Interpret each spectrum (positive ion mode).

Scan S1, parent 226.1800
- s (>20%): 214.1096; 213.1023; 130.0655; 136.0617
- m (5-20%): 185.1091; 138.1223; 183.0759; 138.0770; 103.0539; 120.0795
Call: Not annotated. tR 280 s.

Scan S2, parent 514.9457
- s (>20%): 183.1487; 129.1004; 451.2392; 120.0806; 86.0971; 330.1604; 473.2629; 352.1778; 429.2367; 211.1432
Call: Fragments with one fitting formula: 120.0806 C8H10N+, 86.0971 C5H12N+. tR 265 s.

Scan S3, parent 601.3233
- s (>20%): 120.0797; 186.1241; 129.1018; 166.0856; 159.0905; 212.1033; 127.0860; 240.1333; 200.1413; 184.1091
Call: No confident match or formula. tR 269 s.

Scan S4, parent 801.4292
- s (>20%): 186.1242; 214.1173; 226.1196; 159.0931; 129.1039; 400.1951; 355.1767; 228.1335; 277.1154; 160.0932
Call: No confident match or formula. tR 271 s.

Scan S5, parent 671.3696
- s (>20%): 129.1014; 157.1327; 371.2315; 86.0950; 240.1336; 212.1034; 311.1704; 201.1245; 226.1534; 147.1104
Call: Unknown. tR 282 s.

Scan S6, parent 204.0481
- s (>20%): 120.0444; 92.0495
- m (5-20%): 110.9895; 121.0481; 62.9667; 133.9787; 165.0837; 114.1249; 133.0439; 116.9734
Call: Ion formula probably C11H10NOS+. tR 303 s.
Peaks: 92.0495 C6H6N+ (loss of C5H4OS); 110.9895 C5H3OS+ (loss of C6H7N); 120.0444 C7H6NO+ (loss of C4H4S)

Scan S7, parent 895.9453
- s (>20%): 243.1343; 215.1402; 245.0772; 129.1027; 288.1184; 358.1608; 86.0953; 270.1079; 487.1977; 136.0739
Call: Fragments with one fitting formula: 129.1027 C6H13N2O+. tR 260 s.

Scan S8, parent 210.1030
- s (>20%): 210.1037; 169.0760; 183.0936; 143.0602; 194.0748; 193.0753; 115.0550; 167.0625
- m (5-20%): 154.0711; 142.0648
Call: Ion formula probably C13H12N3+. tR 278 s.

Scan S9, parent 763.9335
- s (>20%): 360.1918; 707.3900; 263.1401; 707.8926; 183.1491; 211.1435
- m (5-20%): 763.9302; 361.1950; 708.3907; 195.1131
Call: Not annotated. tR 263 s.

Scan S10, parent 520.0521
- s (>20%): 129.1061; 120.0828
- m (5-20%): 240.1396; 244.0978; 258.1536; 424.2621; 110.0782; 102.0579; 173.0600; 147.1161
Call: Fragments with one fitting formula: 147.1161 C11H15+. tR 252 s.

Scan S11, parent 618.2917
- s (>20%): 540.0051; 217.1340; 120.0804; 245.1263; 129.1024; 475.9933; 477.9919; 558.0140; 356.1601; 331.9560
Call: Likely formula C33H39N5O7 ([M+H]+, ion C33H40N5O7+). tR 262 s.
Peaks: 120.0804 C8H10N+; 129.1024 C6H13N2O+; 217.1340 C13H17N2O+; 356.1601 C19H22N3O4+

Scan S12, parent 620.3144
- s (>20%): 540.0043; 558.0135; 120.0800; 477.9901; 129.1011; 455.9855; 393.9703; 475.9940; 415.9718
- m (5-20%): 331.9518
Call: Fragments with one fitting formula: 120.0800 C8H10N+. tR 272 s.

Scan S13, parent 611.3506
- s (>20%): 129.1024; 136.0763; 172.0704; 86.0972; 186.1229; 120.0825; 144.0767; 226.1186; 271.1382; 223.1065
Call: Fragments with one fitting formula: 172.0704 C6H10N3O3+, 136.0763 C8H10NO+, 129.1024 C6H13N2O+, 86.0972 C5H12N+. tR 284 s.

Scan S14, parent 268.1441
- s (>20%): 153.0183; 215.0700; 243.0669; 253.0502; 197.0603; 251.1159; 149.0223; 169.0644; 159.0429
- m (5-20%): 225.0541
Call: The ion is C16H18N3O+. A better scan would help confirm this. Some main peaks are unassigned, so the spectrum may be mixed. tR 265 s.

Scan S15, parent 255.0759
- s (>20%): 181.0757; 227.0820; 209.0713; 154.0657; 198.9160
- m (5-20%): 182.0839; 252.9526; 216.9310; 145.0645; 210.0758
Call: Likely formula C14H10N2O3 ([M+H]+, ion C14H11N2O3+). tR 278 s.
Peaks: 145.0645 C10H9O+ (loss of C4H2N2O2); 154.0657 C11H8N+ (loss of C3H3NO3); 181.0757 C12H9N2+ (loss of C2H2O3); 182.0839 C12H10N2+•; 209.0713 C13H9N2O+ (loss of CH2O2); 227.0820 C13H11N2O2+ (loss of CO)

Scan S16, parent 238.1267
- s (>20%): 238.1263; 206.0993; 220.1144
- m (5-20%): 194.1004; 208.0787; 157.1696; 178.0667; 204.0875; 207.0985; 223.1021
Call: Ion formula probably C13H20NOS+. A better scan would help confirm this. tR 292 s.

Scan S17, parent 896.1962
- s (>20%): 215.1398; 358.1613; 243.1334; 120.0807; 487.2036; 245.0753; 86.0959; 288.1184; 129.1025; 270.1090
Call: Fragments with one fitting formula: 129.1025 C6H13N2O+, 120.0807 C8H10N+, 86.0959 C5H12N+. tR 261 s.

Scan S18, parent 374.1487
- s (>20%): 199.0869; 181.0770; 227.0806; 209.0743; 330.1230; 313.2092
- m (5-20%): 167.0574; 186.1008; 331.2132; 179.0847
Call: Ion formula probably C22H20N3O3+. A better scan would help confirm this. Some main peaks are unassigned, so the spectrum may be mixed. tR 306 s.

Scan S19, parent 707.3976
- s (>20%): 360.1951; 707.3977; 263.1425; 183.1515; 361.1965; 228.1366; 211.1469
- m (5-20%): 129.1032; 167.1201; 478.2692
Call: No confident match or formula. tR 254 s.

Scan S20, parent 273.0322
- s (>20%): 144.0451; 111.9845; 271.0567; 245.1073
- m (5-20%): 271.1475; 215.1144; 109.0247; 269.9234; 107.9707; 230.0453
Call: Ion formula probably C13H9N2O3S+. Some main peaks are unassigned, so the spectrum may be mixed. tR 274 s.

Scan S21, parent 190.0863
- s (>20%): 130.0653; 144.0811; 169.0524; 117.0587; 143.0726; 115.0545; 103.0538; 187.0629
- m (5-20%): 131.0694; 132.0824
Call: Likely formula C11H11NO2 ([M+H]+, ion C11H12NO2+). Likely class: Indoles and derivatives. tR 267 s.
Peaks: 103.0538 C8H7+ (loss of C3H5NO2); 115.0545 C9H7+ (loss of C2H5NO2); 130.0653 C9H8N+ (loss of C2H4O2); 143.0726 C10H9N+•; 144.0811 C10H10N+ (loss of CH2O2)
Chance of each structure for C11H11NO2 [M+H]+: 22% Indole-3-propionic acid, O=C(O)CCc1c[nH]c2ccccc12; 78% something else

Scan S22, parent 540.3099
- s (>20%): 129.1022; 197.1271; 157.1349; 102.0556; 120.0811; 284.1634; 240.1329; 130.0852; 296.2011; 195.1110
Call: Fragments with one fitting formula: 120.0811 C8H10N+, 102.0556 C4H8NO2+. tR 283 s.

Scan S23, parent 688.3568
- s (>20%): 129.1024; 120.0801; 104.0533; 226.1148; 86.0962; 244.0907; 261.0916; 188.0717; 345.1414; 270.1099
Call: Fragments with one fitting formula: 129.1024 C6H13N2O+, 120.0801 C8H10N+, 86.0962 C5H12N+. tR 273 s.

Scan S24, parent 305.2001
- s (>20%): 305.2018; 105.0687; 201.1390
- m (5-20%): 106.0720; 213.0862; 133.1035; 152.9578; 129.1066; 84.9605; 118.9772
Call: Ion formula probably C21H25N2+. A better scan would help confirm this. tR 283 s.

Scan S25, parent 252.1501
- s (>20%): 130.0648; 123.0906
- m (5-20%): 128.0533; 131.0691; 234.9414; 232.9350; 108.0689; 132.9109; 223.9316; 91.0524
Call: Ion formula probably C16H18N3+. tR 298 s.
Peaks: 123.0906 C7H11N2+ (loss of C9H7N); 130.0648 C9H8N+ (loss of C7H10N2)

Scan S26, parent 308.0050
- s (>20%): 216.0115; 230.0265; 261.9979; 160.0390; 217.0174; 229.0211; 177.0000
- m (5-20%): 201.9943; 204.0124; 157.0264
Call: Ion formula probably C13H10NO4S2+. tR 286 s.
Peaks: 160.0390 C9H6NO2+ (loss of C4H4O2S2); 177.0000 C9H5O2S+ (loss of C4H5NO2S); 204.0124 C10H6NO2S+ (loss of C3H4O2S); 216.0115 C11H6NO2S+ (loss of C2H4O2S); 230.0265 C12H8NO2S+ (loss of CH2O2S); 261.9979 C12H8NO2S2+ (loss of CH2O2)

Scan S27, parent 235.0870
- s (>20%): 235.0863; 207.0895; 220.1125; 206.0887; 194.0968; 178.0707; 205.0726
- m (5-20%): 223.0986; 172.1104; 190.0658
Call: Ion formula probably C15H11N2O+. A better scan would help confirm this. Some main peaks are unassigned, so the spectrum may be mixed. tR 293 s.

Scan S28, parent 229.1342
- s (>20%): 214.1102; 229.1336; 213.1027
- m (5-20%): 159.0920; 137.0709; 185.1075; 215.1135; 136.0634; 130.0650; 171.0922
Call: Likely Aureusimine B, CC(C)c1ncc(Cc2ccccc2)[nH]c1=O (C14H16N2O, [M+H]+). tR 278 s.
Peaks: 130.0650 C9H8N+ (loss of C5H9NO); 136.0634 C7H8N2O+•; 137.0709 C7H9N2O+ (piece *c1cnc(C(C)C)c(=O)[nH]1); 159.0920 C10H11N2+ (loss of C4H6O); 171.0922 C11H11N2+ (loss of C3H6O); 185.1075 C12H13N2+ (loss of C2H4O); 213.1027 C13H13N2O+ (loss of CH4); 214.1102 C13H14N2O+•; 229.1336 C14H17N2O+ precursor
Chance of each structure for C14H16N2O [M+H]+: 71% Aureusimine B, CC(C)c1ncc(Cc2ccccc2)[nH]c1=O; 29% something else

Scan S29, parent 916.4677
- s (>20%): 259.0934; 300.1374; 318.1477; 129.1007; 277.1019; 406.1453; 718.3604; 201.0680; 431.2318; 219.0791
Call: No confident match or formula. tR 273 s.

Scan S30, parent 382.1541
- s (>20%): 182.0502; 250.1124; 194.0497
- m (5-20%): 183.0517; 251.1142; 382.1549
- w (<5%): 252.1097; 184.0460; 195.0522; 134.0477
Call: Likely CSc1nc(NCC=C(C)C)c2ncn(C3OC(CO)C(O)C3O)c2n1 (C16H23N5O4S, [M+H]+). Likely class: Purine nucleosides. tR 275 s.
Peaks: 182.0502 C6H8N5S+; 194.0497 C7H8N5S+ (loss of C9H16O4); 250.1124 C11H16N5S+ (piece *n1cnc2c(NCC=C(C)C)nc(SC)nc21); 252.1097 C10H14N5O3+ (loss of C6H10OS); 382.1549 C16H24N5O4S+ precursor
Chance of each structure for C16H23N5O4S [M+H]+: 75% CSc1nc(NCC=C(C)C)c2ncn(C3OC(CO)C(O)C3O)c2n1; 25% something else

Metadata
The study covers: Staphylococcus aureus, Staphylococcus haemolyticus, Acinetobacter pittii, Pantoea conspicua
Mass spectrometer: maXis
Preparation in this study: 50% MeOH extraction of bacterial isolates; C18 reversed-phase UHPLC, Bruker maXis Impact QTOF, positive mode LC-MS/MS, 5 uL injection.
Material: bacterial isolate extract
Extract: 50% methanol
Method: C18 reversed phase, positive mode, maXis Impact
Dataset: Metabolome vs Metagenome Project
Keywords: Bacteria, ISS
